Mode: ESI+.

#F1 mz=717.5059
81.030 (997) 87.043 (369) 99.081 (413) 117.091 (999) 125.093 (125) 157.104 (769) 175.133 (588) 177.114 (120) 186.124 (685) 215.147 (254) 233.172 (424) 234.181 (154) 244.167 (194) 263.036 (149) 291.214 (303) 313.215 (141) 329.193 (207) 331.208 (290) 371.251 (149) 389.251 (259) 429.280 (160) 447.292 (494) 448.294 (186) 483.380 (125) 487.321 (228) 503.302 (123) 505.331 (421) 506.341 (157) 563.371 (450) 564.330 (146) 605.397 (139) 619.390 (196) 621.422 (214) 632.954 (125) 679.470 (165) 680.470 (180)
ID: Small ions: 117.091 C6H13O2+, 99.081 C6H11O+. RT 8.1 min.

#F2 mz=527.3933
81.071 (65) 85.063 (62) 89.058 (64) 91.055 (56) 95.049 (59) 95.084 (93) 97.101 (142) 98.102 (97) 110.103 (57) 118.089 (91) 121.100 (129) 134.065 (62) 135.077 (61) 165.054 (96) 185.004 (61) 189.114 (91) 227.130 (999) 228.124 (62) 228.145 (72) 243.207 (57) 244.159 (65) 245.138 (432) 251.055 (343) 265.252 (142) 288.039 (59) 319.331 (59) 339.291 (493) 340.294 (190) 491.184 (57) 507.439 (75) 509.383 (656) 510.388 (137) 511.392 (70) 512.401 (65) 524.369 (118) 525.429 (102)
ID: Composition C30H55O7+; not identified further. A better scan would help confirm this. RT 7.5 min.

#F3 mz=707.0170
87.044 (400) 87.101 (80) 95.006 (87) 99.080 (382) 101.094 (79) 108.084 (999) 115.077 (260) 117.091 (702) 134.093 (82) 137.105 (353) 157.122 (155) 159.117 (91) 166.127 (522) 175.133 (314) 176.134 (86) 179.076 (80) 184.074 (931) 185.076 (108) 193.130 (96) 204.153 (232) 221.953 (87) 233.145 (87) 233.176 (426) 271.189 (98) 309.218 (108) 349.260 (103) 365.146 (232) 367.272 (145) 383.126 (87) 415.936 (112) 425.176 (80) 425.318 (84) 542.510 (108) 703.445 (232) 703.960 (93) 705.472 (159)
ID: Small ions: 157.122 C9H17O2+, 87.044 C4H7O2+. RT 8.1 min.

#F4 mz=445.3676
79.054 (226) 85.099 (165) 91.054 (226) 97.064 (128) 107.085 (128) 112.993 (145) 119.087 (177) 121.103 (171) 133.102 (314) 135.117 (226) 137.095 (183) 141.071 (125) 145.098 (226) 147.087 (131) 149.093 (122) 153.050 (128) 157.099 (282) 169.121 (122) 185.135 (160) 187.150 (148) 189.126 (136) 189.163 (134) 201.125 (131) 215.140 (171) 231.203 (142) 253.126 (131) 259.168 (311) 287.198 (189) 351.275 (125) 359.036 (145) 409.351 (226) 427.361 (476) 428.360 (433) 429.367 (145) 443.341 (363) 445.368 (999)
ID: Tentative composition C29H49O3+. RT 7.7 min.

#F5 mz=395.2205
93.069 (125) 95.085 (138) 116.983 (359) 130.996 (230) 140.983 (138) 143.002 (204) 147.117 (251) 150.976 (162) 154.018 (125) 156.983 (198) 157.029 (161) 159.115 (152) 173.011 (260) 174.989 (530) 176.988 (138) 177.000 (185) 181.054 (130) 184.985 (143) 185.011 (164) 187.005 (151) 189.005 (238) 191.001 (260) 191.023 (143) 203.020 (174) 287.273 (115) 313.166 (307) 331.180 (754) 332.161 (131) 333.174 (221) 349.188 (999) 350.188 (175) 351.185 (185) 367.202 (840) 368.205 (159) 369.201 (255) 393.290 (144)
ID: Small ions: 147.117 C11H15+, 95.085 C7H11+. RT 7.3 min.

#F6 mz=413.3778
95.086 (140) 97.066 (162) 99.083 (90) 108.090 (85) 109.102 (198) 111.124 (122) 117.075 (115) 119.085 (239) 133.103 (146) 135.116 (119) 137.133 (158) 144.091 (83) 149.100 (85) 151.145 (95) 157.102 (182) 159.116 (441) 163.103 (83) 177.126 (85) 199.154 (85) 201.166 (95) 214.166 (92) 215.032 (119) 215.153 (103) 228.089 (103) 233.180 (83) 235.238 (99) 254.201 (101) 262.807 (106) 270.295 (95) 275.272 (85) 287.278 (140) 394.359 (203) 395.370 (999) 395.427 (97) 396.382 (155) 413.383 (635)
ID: Small ions: 159.116 C12H15+, 135.116 C10H15+, 119.085 C9H11+. RT 7.5 min.

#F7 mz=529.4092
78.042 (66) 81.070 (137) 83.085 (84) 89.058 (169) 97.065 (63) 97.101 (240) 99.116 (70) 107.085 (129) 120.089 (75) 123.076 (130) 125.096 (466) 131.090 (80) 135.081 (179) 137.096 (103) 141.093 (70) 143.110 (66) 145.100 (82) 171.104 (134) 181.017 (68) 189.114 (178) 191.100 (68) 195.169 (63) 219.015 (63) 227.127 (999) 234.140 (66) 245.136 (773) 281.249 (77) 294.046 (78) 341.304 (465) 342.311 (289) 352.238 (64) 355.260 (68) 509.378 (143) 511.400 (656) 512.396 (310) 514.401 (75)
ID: Tentative composition C30H57O7+. RT 8.0 min.
Annotated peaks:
- 511.400 = C30H55O6+ loss of H2O
- 341.304 = C21H41O3+
- 227.127 = C12H19O4+
- 145.100 = C11H13+
- 137.096 = C9H13O+
- 135.081 = C9H11O+
- 125.096 = C8H13O+
- 107.085 = C8H11+
- 99.116 = C7H15+
- 97.101 = C7H13+
- 97.065 = C6H9O+
- 83.085 = C6H11+
- 81.070 = C6H9+

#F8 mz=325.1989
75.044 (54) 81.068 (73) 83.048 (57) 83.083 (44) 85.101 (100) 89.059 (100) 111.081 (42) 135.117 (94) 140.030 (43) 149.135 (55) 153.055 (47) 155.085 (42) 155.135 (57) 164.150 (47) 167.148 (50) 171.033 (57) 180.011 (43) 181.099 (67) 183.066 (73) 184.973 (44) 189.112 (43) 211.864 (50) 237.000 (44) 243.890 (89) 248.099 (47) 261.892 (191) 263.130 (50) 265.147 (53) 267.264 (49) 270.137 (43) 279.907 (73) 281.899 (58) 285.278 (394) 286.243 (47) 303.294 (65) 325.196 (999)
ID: Small ions: 155.085 C12H11+, 89.059 C4H9O2+, 85.101 C6H13+, 75.044 C3H7O2+. Often a marker: 89.059 (polyethylene glycol unit); isomers are possible. RT 7.9 min.

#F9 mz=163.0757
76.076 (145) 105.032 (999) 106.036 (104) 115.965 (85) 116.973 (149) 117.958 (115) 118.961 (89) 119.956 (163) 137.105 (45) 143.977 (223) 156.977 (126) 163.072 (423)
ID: Tentative composition C10H11O2+. A better scan would help confirm this. RT 7.7 min.

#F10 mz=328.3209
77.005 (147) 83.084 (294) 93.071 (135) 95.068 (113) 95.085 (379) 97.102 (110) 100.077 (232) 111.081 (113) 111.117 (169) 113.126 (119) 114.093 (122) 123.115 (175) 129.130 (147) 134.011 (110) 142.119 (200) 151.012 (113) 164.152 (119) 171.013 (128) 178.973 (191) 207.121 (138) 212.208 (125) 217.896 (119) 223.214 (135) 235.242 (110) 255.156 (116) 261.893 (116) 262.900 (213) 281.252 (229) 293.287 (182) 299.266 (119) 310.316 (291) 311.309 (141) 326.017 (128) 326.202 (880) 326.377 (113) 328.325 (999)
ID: Small ions: 111.117 C8H15+, 111.081 C7H11O+. RT 7.5 min.

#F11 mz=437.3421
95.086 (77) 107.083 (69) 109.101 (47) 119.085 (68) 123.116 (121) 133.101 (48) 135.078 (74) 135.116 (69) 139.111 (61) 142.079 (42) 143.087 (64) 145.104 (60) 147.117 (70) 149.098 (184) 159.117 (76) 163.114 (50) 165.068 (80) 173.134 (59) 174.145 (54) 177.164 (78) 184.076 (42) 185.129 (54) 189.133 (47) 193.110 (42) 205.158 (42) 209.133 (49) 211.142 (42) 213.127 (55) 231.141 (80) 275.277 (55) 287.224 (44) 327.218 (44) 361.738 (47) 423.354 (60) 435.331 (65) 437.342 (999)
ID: Composition C30H45O2+; not identified further. A better scan would help confirm this. RT 7.8 min.

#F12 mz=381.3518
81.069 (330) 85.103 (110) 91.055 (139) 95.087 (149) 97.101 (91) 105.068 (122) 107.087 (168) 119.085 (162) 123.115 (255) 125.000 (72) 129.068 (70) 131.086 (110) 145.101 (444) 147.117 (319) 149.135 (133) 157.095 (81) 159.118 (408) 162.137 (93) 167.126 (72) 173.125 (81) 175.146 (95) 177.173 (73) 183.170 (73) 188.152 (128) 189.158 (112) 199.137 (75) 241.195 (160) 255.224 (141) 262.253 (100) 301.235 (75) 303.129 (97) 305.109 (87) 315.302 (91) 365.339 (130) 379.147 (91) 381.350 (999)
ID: Tentative composition C28H45+. A better scan would help confirm this. RT 7.8 min.

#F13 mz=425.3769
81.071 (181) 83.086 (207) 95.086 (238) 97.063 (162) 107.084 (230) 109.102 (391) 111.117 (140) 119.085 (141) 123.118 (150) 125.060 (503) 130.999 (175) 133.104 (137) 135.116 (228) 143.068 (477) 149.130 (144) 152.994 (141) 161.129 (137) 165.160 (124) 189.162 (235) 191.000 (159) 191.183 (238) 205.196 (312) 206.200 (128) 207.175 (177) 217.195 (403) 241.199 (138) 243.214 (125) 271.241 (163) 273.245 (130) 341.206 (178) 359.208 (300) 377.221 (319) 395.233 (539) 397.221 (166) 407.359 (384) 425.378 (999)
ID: Composition C30H49O+; not identified further. A better scan would help confirm this. Much of the strong signal is not assigned to this ion. RT 7.9 min.

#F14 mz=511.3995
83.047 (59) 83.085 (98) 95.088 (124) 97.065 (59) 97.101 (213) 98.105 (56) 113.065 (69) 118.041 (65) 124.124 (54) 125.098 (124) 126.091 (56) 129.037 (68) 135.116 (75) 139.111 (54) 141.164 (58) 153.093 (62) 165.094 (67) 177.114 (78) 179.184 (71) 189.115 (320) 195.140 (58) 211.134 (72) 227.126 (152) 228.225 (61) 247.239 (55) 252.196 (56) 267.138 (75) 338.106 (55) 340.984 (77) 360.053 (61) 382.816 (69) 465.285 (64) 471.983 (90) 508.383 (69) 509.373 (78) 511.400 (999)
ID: Small ions: 139.111 C9H15O+, 135.116 C10H15+, 126.091 C7H12NO+, 97.101 C7H13+, 97.065 C6H9O+, 83.085 C6H11+. RT 8.0 min.

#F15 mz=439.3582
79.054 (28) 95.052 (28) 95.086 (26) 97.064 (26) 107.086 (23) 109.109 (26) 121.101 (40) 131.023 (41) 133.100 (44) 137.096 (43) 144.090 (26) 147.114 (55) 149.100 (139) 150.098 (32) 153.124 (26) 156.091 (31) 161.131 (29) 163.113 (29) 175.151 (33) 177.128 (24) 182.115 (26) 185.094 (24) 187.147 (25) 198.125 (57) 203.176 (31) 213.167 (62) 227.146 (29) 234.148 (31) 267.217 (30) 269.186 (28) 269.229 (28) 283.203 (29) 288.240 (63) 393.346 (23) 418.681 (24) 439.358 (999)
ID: Tentative composition C30H47O2+. A better scan would help confirm this. RT 8.0 min.

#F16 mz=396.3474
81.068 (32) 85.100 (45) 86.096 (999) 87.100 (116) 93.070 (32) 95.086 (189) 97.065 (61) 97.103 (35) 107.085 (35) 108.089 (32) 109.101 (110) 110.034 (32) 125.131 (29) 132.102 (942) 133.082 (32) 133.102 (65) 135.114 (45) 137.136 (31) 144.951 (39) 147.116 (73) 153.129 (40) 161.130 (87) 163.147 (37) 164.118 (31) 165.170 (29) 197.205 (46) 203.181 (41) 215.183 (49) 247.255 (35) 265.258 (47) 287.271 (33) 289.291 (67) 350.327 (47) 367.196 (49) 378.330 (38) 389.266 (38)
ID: Probably FA 18:1 amide of leucine, C24H45NO3, as [M+H]+. RT 7.4 min.
Annotated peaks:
- 147.116 = C11H15+
- 132.102 = C6H14NO2+
- 109.101 = C8H13+
- 97.065 = C6H9O+
- 95.086 = C7H11+
- 86.096 = C5H12N+
- 85.100 = C6H13+

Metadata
Sample origin: Homo sapiens
Instrument: maXis
Study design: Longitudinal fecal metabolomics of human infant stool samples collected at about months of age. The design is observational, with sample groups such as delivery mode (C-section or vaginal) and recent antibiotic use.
Sample: clinical group: vaginal birth; treatment: antibiotic use within <6 months; extract: 90% EtOH; material: stool
Title: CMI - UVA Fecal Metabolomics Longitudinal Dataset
